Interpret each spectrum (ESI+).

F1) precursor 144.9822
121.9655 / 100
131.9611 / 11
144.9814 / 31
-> Reads as inorganic or metal-containing ion. RT 629 s.

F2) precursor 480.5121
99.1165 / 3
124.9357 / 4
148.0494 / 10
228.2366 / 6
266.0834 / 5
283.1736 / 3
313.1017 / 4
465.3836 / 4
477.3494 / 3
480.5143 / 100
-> Ion formula probably C32H66NO+. This scan alone may not settle the call. RT 568 s.

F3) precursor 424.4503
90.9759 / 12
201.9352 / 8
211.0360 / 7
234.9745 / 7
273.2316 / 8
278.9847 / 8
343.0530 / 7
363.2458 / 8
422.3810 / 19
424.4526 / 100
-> Ion formula probably C28H58NO+. This scan alone may not settle the call. RT 598 s.

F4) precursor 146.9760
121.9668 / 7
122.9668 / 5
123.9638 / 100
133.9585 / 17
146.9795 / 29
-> Reads as inorganic or metal-containing ion. RT 620 s.

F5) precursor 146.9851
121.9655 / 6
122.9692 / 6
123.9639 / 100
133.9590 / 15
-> Reads as inorganic or metal-containing ion. RT 627 s.

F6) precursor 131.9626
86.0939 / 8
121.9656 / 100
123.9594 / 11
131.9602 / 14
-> Reads as inorganic or metal-containing ion. RT 592 s.

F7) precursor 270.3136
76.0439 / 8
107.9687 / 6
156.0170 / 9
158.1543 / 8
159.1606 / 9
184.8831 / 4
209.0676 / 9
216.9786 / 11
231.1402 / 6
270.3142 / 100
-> Ion formula probably C18H40N+. This scan alone may not settle the call. RT 555 s.

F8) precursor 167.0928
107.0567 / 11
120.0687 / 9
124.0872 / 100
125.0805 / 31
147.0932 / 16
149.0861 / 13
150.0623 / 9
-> Ion formula probably C7H11N4O+. This scan alone may not settle the call. RT 596 s.
Peaks:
  124.0872 C6H10N3+ (loss of HNCO)

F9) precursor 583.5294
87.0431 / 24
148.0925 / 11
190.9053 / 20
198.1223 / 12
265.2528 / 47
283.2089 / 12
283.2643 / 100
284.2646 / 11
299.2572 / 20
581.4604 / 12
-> Ion formula probably C36H71O5+. RT 573 s.

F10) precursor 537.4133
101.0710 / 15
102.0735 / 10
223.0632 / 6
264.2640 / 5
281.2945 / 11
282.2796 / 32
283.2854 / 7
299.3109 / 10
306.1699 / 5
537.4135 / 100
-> Ion formula probably C30H58NaO6+. Another ion of the same compound would help confirm this. RT 557 s.

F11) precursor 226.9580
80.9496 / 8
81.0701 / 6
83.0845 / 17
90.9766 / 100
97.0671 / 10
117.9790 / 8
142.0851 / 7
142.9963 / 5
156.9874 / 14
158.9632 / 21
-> Reads as inorganic or metal-containing ion. RT 625 s.

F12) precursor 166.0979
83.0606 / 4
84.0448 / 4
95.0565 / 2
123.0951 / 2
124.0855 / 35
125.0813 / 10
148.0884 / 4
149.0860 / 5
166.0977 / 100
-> C8H12N3O+; most likely C8H11N3O as [M+H]+. No structure assigned. This scan alone may not settle the call. RT 617 s.
Ranked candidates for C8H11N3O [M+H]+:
  N-(2,5-dimethylpyrimidin-4-yl)acetamide, CC(=O)Nc1nc(C)ncc1C (in silico), p=0.06
  N-(2,6-dimethylpyrimidin-4-yl)acetamide, CC(=O)Nc1cc(C)nc(C)n1 (in silico), p=0.04
  N-(4,6-dimethylpyrimidin-2-yl)acetamide, CC(=O)Nc1nc(C)cc(C)n1, p=0.04
  none of these, p=0.86
Peaks:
  166.0977 C8H12N3O+ precursor
  124.0855 C6H10N3+ (loss of C2H2O)
  84.0448 C4H6NO+ (loss of C4H6N2)
  83.0606 C4H7N2+ (loss of C4H5NO)

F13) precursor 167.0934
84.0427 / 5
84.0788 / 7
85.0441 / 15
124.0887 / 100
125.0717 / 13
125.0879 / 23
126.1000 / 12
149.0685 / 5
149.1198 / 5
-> Ion formula probably C7H11N4O+. This scan alone may not settle the call. Some main peaks are unassigned, so the spectrum may be mixed. RT 559 s.

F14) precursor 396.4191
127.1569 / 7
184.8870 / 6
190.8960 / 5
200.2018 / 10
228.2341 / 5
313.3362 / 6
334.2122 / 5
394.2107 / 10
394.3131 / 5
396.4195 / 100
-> Ion formula probably C26H54NO+. This scan alone may not settle the call. RT 563 s.

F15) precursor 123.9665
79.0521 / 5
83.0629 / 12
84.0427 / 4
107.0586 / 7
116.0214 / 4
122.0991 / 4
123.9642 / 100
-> Reads as inorganic or metal-containing ion. This scan alone may not settle the call. RT 616 s.

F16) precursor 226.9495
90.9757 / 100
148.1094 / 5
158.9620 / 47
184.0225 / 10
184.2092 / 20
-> Probably not a sample metabolite as such: salt cluster ion, C3H3O6Na4+. RT 626 s.

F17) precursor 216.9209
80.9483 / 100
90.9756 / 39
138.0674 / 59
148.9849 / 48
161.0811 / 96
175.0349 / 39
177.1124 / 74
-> Probably not a sample metabolite as such: salt cluster ion, C2O2ClF3Na3+. This scan alone may not settle the call. RT 609 s.

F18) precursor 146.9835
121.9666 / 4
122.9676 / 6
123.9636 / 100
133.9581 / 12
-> Reads as inorganic or metal-containing ion. RT 603 s.

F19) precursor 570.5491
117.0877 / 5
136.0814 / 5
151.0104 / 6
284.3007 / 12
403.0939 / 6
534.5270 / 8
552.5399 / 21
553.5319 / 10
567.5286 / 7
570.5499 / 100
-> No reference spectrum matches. No confident formula. Losses from the precursor: 2 H2O to 534.5270. RT 580 s.

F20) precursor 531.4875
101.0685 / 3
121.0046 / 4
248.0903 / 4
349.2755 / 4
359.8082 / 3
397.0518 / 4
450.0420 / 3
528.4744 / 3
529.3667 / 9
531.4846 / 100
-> Ion formula probably C32H64N2NaO2+. Another ion of the same compound would help confirm this. RT 583 s.

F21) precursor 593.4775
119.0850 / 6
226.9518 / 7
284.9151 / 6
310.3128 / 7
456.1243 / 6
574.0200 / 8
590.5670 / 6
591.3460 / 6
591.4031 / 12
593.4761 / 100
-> Ion formula probably C36H65O6+. This scan alone may not settle the call. RT 615 s.

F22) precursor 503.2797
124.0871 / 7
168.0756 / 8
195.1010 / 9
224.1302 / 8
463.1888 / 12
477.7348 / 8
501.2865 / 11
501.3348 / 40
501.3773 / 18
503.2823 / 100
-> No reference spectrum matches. No confident formula. Low-mass fragments fit 168.0756 C7H10N3O2+. RT 579 s.

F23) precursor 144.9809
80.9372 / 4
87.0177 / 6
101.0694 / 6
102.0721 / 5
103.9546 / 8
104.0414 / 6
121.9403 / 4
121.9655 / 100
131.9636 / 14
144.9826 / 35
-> Reads as inorganic or metal-containing ion. RT 553 s.

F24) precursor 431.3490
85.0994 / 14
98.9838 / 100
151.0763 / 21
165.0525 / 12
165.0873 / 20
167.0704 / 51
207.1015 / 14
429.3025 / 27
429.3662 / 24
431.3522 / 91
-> Ion formula probably C28H47O3+. This scan alone may not settle the call. Some main peaks are unassigned, so the spectrum may be mixed. RT 554 s.

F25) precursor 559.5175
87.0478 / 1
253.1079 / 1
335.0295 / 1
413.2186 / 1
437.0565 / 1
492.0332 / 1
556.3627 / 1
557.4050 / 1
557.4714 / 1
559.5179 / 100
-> Ion formula probably C34H68N2NaO2+. Another ion of the same compound would help confirm this. RT 628 s.

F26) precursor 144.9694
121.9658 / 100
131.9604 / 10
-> Reads as inorganic or metal-containing ion. RT 629 s.

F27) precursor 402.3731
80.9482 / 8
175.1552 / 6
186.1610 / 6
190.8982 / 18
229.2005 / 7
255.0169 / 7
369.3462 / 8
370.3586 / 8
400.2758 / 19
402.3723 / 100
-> Ion formula probably C27H48NO+. This scan alone may not settle the call. RT 566 s.

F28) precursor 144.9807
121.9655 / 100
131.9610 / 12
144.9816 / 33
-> Reads as inorganic or metal-containing ion. RT 601 s.

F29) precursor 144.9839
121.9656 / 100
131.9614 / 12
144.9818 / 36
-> Ion formula probably C5H2N2NaS+. This scan alone may not settle the call. Some main peaks are unassigned, so the spectrum may be mixed. RT 625 s.

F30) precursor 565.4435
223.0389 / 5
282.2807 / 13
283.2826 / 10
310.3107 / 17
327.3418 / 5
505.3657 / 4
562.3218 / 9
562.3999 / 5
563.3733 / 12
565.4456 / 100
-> Ion formula probably C32H62NaO6+. Another ion of the same compound would help confirm this. RT 584 s.

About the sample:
Source: Homo sapiens
Instrument: maXis impact HD
This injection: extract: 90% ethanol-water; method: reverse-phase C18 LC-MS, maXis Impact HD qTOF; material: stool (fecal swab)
Project: American Gut Phase 1 - Metabolomics
Accession: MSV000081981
